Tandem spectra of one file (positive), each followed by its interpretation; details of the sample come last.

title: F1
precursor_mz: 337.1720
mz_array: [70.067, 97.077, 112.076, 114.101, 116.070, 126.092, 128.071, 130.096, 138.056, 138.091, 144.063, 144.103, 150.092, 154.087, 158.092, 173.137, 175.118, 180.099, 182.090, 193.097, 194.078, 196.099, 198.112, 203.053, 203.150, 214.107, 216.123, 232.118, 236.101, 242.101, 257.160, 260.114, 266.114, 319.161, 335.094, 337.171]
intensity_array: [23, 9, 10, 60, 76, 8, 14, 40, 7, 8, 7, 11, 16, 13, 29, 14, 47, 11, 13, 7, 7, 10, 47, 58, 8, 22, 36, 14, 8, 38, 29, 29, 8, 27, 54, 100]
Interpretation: Likely formula C12H24N4O7 ([M+H]+, ion C12H25N4O7+). This scan alone may not settle the call. Eluted at 16 s.
Chance of each structure for C12H24N4O7 [M+H]+: N2-Fructopyranosylarginine, N=C(N)NCCCC(NCC1(O)OCC(O)C(O)C1O)C(=O)O, p=14%; NC(N)=NCCCC(NC(C=O)C(O)C(O)C(O)CO)C(=O)O (in silico), p=6%; NC(N)=NCCCC(NC1C(O)OC(CO)C(O)C1O)C(=O)O, p=5%; NC(N)=NCCCC(NCC(=O)C(O)C(O)C(O)CO)C(=O)O, p=5%; something else, p=70%

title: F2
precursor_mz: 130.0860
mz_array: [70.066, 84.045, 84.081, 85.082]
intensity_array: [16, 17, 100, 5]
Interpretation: Likely formula C6H11NO2 ([M+H]+, ion C6H12NO2+). Likely class: Carboxylic acids and derivatives. This scan alone may not settle the call. Eluted at 19 s.
Chance of each structure for C6H11NO2 [M+H]+: Pipecolic acid, O=C(O)C1CCCCN1, p=17%; N-Methyl-L-proline, CN1CCCC1C(=O)O, p=4%; cycloleucine, NC1(C(=O)O)CCCC1, p=3%; something else, p=76%

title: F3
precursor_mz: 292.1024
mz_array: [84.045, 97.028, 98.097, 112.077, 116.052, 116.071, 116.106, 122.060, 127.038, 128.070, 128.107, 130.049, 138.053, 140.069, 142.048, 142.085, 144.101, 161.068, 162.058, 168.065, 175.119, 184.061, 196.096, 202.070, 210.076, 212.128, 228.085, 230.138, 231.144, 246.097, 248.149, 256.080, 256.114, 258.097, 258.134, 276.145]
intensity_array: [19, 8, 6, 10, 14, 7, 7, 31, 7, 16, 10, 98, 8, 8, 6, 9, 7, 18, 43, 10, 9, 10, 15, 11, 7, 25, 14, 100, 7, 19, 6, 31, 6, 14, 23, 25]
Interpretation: Likely formula C11H17NO8 ([M+H]+, ion C11H18NO8+). Eluted at 21 s.

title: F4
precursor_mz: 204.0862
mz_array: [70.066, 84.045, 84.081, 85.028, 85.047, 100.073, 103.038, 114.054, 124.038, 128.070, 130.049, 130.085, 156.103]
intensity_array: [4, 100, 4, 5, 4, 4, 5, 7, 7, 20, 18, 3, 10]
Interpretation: Likely formula C8H13NO5 ([M+H]+, ion C8H14NO5+). Eluted at 22 s.

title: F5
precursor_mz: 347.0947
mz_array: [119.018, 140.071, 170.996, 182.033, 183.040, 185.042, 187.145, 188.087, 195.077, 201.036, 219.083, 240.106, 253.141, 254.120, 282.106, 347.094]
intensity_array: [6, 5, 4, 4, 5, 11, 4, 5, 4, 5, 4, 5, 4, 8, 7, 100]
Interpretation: Assigned ions: 219.083 C7H16NaO6+, 201.036 C6H10NaO6+, 185.042 C6H10NaO5+. Best ion formula, uncertain: C12H20NaO10+. Eluted at 30 s.

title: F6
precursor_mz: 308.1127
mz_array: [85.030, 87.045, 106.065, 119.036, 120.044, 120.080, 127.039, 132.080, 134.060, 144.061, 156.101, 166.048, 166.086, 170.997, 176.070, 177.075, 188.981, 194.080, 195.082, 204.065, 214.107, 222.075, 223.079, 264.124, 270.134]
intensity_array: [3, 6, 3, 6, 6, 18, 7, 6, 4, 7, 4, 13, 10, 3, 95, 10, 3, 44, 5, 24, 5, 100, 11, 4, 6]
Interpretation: Main product ions: 222.075 C11H12NO4+, 194.080 C10H12NO3+, 176.070 C10H10NO2+. Best ion formula, uncertain: C15H18NO6+. Eluted at 32 s.

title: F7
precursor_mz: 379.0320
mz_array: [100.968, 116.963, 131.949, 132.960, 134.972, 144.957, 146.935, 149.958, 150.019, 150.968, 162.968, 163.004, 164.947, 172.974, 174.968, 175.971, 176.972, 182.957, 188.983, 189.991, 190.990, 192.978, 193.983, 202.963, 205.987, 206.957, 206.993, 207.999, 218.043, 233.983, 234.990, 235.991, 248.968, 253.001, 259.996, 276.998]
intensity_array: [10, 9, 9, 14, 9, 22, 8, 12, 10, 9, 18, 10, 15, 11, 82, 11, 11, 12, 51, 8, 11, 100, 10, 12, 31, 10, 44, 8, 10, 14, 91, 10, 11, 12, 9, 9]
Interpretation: Likely inorganic or metal-containing ion. Eluted at 40 s.

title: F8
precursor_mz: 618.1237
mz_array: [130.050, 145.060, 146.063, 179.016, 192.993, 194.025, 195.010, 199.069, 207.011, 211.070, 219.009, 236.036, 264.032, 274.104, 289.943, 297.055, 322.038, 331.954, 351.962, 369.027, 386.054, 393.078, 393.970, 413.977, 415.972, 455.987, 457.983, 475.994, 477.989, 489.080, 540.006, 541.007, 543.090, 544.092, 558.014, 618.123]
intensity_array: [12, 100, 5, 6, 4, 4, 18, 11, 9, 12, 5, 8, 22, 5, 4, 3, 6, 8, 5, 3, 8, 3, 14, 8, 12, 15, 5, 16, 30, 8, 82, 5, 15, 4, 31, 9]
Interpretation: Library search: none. No formula scored well. Precursor loses C2H5NO2 to 543.090. Fragments with one fitting formula: 145.060 C5H9N2O3+, 130.050 C5H8NO3+. Eluted at 46 s.

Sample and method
Source given for the study: food metagenome
Instrument: maXis
Sample metadata: setting: liquid; extract: ethanol-water (9:1); material: beverage; method: C18 reverse phase UHPLC, ESI positive, Bruker maXis impact HD; food category: beverage_alcoholic
Data set: GFOP - Food - Beverage - Data set 1
